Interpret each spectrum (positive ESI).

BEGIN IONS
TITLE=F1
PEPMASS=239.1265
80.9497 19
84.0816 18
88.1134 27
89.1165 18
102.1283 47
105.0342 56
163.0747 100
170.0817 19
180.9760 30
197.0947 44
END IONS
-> Fragments with one fitting formula: 102.1283 C6H16N+, 88.1134 C5H14N+, 84.0816 C5H10N+. tR 1019 s.

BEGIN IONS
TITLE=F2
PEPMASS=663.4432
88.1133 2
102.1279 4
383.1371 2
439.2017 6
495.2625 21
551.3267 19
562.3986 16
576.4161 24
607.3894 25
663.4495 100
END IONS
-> Fragments with one fitting formula: 102.1279 C6H16N+, 88.1133 C5H14N+. tR 1024 s.

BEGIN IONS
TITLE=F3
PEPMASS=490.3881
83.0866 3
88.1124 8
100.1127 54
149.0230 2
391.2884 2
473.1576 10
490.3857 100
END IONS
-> Likely formula C30H51NO4 ([M+H]+, ion C30H52NO4+). (p = 0.86). tR 1119 s.
Peaks: m/z 490.3857 C30H52NO4+ (precursor) | m/z 149.0230 C8H5O3+ | m/z 100.1127 C6H14N+ | m/z 88.1124 C5H14N+ | m/z 83.0866 C6H11+

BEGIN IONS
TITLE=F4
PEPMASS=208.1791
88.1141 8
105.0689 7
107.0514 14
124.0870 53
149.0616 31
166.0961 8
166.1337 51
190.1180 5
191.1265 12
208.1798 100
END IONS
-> Likely formula C12H21N3 ([M+H]+, ion C12H22N3+). (p = 0.78). tR 1158 s.
Peaks: m/z 208.1798 C12H22N3+ (precursor) | m/z 166.1337 C9H16N3+ (loss of C3H6) | m/z 124.0870 C6H10N3+ (loss of C6H12) | m/z 105.0689 C8H9+

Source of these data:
Source: Rattus norvegicus
Material: lipid standards
Method: RP LC-QTOF
Study: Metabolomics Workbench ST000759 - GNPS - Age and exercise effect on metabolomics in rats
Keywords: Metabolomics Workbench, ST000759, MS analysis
